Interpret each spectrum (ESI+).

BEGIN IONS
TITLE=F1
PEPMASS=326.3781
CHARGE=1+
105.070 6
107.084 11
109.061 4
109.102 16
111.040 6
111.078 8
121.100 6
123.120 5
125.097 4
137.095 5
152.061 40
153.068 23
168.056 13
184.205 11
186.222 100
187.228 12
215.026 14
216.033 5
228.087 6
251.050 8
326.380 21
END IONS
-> The ion is C22H48N+. RT 2081 s.

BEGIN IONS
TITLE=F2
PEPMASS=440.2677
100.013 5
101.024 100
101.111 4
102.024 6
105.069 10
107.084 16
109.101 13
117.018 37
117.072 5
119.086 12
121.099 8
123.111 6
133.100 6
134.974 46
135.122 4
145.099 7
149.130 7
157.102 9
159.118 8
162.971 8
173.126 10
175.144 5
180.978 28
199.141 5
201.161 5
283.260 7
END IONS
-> [M+NH4]+ of C20H38O7S; best candidate, uncertain: Docusate, CCCCC(CC)COC(=O)CC(C(=O)OCC(CC)CCCC)S(=O)(=O)O. Confidence 0.60. RT 2082 s.
Fragment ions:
  162.971 = C4H3O5S+
  159.118 = C12H15+
  157.102 = C12H13+
  134.974 = C3H3O4S+
  119.086 = C9H11+
  117.018 = C4H5O4+
  109.101 = C8H13+
  101.024 = C4H5O3+
Candidates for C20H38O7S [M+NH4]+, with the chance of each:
  Docusate, CCCCC(CC)COC(=O)CC(C(=O)OCC(CC)CCCC)S(=O)(=O)O 0.60
  none of these 0.40

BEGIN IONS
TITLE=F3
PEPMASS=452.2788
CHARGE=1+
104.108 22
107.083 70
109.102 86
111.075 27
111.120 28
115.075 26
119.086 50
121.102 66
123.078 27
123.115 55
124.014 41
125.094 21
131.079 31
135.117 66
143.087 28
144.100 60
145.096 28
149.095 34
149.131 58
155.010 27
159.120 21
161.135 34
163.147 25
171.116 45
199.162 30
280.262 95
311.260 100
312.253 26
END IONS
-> Ion formula probably C28H38NO4+. A better scan would help confirm this. RT 2084 s.

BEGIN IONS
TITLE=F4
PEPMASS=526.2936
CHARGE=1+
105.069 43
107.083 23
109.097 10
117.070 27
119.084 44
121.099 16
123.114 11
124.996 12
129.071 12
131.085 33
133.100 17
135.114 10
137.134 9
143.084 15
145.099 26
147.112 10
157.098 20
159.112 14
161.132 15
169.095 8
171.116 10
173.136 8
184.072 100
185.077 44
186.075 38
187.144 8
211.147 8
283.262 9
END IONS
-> The ion is C27H45NO7P+. A better scan would help confirm this. RT 2090 s.

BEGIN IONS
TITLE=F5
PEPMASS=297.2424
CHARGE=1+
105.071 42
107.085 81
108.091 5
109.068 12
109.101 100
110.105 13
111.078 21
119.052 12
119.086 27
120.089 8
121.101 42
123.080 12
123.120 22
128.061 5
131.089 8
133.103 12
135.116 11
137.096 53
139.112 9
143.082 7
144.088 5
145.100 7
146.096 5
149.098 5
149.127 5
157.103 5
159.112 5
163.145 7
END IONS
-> C18H33O3+; most likely C18H32O3 as [M+H]+. No structure assigned. A better scan would help confirm this. Confidence 0.73. RT 2091 s.
Fragment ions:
  139.112 = C9H15O+
  137.096 = C9H13O+
  121.101 = C9H13+
  119.086 = C9H11+
  109.101 = C8H13+
  107.085 = C8H11+
  105.071 = C8H9+

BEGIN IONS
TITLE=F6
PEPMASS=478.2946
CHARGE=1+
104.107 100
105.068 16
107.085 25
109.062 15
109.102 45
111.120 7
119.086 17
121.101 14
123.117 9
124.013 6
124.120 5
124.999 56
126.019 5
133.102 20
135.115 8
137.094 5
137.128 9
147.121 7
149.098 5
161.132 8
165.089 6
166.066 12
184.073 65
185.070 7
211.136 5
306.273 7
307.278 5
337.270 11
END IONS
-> Ion formula probably C23H45NO7P+. Likely class: Glycerophospholipids. A better scan would help confirm this. Confidence 0.73. RT 2092 s.
Fragment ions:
  184.073 = C5H15NO4P+
  166.066 = C12H8N+
  161.132 = C12H17+
  133.102 = C10H13+
  126.019 = C5H4NO3+
  124.999 = C2H6O4P+
  123.117 = C9H15+
  121.101 = C9H13+
  119.086 = C9H11+
  109.102 = C8H13+
  107.085 = C8H11+
  104.107 = C5H14NO+

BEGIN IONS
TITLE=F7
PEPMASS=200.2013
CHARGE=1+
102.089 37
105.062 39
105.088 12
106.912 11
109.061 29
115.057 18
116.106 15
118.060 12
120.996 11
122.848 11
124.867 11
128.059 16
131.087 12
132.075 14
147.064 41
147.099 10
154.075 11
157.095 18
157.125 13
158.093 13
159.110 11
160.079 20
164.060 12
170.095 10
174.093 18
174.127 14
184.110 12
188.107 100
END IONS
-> C12H26NO+; most likely C12H25NO as [M+H]+. No structure assigned. Some main peaks are unassigned, so the spectrum may be mixed. RT 2093 s.

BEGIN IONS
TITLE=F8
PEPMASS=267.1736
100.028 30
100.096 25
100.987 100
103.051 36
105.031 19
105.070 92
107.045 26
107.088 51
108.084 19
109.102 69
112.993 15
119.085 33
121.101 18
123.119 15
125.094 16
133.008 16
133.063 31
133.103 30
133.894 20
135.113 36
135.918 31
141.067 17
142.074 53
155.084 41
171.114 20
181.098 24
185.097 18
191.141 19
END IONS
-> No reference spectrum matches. Formula: undetermined. Fragments with one fitting formula: 135.113 C5H15N2O2+, 121.101 C9H13+, 119.085 C9H11+, 109.102 C8H13+, 105.070 C8H9+. RT 2095 s.

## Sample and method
Listed for the study as a whole: rat, mouse
Acquired on: 6530 QTOF/MS
Preparation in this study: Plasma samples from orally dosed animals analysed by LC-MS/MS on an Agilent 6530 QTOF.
Sample metadata: material: plasma; time: 1 h
Study: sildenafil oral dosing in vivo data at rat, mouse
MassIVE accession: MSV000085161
